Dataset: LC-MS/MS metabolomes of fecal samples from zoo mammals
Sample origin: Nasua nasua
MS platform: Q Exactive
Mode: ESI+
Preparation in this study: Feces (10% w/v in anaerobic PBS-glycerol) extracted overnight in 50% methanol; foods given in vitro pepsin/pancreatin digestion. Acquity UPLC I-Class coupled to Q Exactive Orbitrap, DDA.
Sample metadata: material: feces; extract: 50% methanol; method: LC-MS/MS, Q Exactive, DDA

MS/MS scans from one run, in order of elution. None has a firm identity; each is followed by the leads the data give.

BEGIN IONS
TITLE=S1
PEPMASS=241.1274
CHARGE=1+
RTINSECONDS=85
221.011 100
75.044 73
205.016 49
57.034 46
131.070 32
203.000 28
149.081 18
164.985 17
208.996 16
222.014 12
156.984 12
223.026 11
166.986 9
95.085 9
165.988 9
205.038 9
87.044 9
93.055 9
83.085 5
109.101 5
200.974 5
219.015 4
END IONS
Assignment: Likely formula C9H20O7 ([M+H]+, ion C9H21O7+).

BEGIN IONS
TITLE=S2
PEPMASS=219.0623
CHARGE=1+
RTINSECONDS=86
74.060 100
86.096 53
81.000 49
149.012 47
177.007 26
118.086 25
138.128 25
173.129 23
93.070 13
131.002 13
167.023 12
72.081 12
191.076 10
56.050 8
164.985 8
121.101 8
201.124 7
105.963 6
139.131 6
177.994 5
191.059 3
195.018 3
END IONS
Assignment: Small ions: 93.070 C7H9+, 86.096 C5H12N+, 74.060 C3H8NO+, 72.081 C4H10N+, 56.050 C3H6N+. Commonly read as 86.096 (leucine or isoleucine immonium), though other structures fit.

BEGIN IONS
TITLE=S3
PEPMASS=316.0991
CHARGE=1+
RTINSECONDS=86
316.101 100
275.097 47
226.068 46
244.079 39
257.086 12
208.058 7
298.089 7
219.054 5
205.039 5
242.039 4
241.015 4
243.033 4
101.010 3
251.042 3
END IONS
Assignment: Tentatively N-Acetylmuramic Acid, CC(=O)NC1C(O)OC(CO)C(O)C1OC(C)C(=O)O or a related isomer (C11H19NO8, [M+Na]+). (p = 0.63).
Candidates for C11H19NO8 [M+Na]+, with the chance of each: N-Acetylmuramic Acid, CC(=O)NC1C(O)OC(CO)C(O)C1OC(C)C(=O)O, p=0.67; 2-Acetamido-4-O-(1-carboxyethyl)-2-deoxyglucose, CC(=O)NC1C(O)OC(CO)C(OC(C)C(=O)O)C1O, p=0.05; CC(=O)NC1C(O)OC(CO)C(O)C1OC(=O)C(C)O, p=0.03; something else, p=0.25
Peaks: 208.058 C8H11NNaO4+; 226.068 C8H13NNaO5+; 244.079 C8H15NNaO6+; 298.089 C11H17NNaO7+; 316.101 C11H19NNaO8+ (precursor)

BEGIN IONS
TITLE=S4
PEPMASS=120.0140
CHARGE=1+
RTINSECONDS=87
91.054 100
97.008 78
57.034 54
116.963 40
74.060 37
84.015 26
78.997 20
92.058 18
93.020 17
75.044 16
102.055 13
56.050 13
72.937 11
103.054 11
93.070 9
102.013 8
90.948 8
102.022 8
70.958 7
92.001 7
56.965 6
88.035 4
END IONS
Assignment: Unassigned.

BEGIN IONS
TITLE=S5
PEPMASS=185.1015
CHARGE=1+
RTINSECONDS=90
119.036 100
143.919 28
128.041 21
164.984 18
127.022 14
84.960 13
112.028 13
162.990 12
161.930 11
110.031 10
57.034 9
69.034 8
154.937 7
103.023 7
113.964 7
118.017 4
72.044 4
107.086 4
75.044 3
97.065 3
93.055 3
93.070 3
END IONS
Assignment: Tentative composition C6H17O6+. This ion alone may not settle the call. Much of the strong signal is not assigned to this ion.

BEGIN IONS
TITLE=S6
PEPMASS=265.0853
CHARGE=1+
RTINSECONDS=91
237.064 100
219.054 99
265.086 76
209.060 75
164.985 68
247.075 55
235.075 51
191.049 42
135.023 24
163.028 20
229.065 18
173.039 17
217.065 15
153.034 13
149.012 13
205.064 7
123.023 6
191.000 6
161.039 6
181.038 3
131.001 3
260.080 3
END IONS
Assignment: Likely calcium adduct ion: CaC12H16N3Na+. (p = 0.75)

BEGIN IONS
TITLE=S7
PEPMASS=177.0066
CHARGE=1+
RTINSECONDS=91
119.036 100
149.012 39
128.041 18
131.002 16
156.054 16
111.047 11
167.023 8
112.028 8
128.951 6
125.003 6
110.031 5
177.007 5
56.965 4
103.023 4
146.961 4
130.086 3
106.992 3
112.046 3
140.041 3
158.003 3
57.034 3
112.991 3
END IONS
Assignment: Reads as metal adduct ion. This scan alone may not settle the call. (p = 0.82)

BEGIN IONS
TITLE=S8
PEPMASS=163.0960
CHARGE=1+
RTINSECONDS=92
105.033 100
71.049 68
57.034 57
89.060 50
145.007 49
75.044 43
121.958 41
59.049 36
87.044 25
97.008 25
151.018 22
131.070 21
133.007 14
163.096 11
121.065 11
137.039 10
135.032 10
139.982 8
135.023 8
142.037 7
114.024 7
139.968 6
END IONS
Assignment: Composition C7H15O4+; not identified further. This ion alone may not settle the call. (p = 0.98).
Peaks: 57.034 C3H5O+; 59.049 C3H7O+; 71.049 C4H7O+; 75.044 C3H7O2+; 87.044 C4H7O2+; 89.060 C4H9O2+; 131.070 C6H11O3+; 163.096 C7H15O4+ (precursor)

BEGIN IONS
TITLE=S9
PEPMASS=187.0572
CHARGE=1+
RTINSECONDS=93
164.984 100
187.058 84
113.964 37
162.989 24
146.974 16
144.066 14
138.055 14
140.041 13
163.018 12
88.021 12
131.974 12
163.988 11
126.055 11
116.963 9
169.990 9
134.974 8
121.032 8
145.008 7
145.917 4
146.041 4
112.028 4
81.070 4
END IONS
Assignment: Likely calcium adduct ion: CaC6H15N2S+. (p = 0.52)

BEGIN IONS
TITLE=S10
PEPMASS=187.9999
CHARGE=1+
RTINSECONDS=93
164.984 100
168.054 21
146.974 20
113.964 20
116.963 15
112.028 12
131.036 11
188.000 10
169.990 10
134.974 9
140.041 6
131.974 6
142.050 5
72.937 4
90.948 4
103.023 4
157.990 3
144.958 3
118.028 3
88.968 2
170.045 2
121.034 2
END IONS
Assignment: Reads as inorganic or metal-containing ion. (p = 0.80)

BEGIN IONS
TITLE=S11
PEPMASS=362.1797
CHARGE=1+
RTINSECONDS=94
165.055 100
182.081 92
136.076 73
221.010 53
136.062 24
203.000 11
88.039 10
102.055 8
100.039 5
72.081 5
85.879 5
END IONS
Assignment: Tentative composition C15H25N5NaO4+. This ion alone may not settle the call. (p = 0.65).
Peaks: 72.081 C4H10N+; 88.039 C3H6NO2+; 100.039 C4H6NO2+; 102.055 C4H8NO2+; 136.062 C5H6N5+; 136.076 C8H10NO+; 165.055 C9H9O3+; 182.081 C9H12NO3+

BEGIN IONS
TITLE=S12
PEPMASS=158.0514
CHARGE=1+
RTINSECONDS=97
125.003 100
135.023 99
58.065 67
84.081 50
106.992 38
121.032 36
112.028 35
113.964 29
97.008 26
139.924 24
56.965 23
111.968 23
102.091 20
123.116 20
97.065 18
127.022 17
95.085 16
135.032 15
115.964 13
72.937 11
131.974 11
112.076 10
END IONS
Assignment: Small ions: 112.076 C6H10NO+, 97.065 C6H9O+, 84.081 C5H10N+. Commonly read as 84.081 (lysine or pipecolate immonium), though other structures fit.

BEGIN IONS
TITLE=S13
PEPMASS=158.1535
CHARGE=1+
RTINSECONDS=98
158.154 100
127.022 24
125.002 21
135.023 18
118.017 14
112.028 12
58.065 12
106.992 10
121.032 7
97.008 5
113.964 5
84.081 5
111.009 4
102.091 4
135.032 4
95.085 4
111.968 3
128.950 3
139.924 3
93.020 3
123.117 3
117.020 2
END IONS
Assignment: Tentative composition C9H20NO+. This scan alone may not settle the call.

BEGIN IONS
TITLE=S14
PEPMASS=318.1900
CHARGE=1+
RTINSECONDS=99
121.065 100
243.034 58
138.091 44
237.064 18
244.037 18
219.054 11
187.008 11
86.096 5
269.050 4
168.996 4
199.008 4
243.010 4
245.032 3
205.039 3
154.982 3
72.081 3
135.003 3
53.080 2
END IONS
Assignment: Small ions: 138.091 C8H12NO+, 121.065 C8H9O+.

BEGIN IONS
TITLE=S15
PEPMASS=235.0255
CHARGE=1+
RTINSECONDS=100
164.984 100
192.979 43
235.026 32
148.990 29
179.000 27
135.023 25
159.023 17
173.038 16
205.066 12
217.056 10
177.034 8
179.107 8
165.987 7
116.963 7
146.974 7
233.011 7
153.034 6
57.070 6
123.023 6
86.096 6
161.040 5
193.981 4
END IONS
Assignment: Likely iron adduct ion: FeC7H15O5+. This scan alone may not settle the call. (p = 0.92)

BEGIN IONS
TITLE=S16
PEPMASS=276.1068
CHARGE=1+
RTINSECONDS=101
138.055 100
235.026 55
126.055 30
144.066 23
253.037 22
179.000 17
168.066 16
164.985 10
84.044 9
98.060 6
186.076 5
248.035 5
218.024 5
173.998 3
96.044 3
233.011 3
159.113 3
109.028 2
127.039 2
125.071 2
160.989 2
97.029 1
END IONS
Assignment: [M+H-H2O]+ of C11H19NO8, probably N-Acetylmuramic Acid, CC(=O)NC1C(O)OC(CO)C(O)C1OC(C)C(=O)O. Class: Organooxygen compounds. (p = 0.73).
Candidates, with the chance of each: N-Acetylmuramic Acid, CC(=O)NC1C(O)OC(CO)C(O)C1OC(C)C(=O)O as [M+H-H2O]+, p=0.73; CC(O)=NC1C2OCC(O2)C(O)C1OC(C)C(=O)O as [M+H]+, p=0.13; something else, p=0.14
Peaks: 84.044 C4H6NO+; 98.060 C5H8NO+; 126.055 C6H8NO2+; 138.055 C7H8NO2+; 144.066 C6H10NO3+; 168.066 C8H10NO3+; 186.076 C8H12NO4+

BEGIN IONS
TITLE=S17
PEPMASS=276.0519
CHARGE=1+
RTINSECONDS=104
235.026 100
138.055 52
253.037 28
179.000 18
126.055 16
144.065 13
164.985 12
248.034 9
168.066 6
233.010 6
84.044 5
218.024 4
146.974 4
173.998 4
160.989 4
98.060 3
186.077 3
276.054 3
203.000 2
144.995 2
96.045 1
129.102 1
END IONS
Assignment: Likely iron adduct ion: FeC9H18NO5+. This scan alone may not settle the call. (p = 0.72)

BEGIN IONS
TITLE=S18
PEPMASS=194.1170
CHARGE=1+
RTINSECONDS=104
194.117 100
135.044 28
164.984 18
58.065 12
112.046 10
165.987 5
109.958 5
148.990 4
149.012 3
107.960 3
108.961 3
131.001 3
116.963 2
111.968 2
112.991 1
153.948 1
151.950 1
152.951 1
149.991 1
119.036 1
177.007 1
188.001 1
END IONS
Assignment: Tentative composition C11H16NO2+.

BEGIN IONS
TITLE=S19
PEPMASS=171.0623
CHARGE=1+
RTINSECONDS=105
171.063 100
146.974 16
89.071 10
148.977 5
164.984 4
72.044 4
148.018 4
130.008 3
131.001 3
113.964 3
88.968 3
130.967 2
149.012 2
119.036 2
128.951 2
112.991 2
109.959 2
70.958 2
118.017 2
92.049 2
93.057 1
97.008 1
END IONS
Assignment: Composition C6H12NaO4+; not identified further. This ion alone may not settle the call.

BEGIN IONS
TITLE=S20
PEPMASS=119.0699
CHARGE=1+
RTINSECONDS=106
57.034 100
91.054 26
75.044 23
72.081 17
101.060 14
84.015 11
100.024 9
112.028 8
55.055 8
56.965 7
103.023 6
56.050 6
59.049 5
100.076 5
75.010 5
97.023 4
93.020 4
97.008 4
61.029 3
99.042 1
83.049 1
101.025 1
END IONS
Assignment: Likely formula C5H10O3 ([M+H]+, ion C5H11O3+). (p = 0.85).
Peaks: 55.055 C4H7+; 57.034 C3H5O+; 59.049 C3H7O+; 75.044 C3H7O2+; 101.060 C5H9O2+

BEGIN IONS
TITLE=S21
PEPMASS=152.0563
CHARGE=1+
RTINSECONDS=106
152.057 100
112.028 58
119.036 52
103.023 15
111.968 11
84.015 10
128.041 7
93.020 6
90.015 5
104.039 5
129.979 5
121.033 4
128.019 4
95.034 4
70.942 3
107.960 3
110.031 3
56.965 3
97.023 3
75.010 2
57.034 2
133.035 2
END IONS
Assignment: Reads as inorganic or metal-containing ion. This scan alone may not settle the call. (p = 0.78)

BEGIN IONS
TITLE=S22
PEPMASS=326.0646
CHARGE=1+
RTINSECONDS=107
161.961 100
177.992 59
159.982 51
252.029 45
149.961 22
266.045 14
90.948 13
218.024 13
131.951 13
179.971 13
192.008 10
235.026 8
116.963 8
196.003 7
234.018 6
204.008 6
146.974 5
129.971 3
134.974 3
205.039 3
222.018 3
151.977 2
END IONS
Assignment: Likely iron adduct ion: FeC10H22O8+. (p = 0.85)
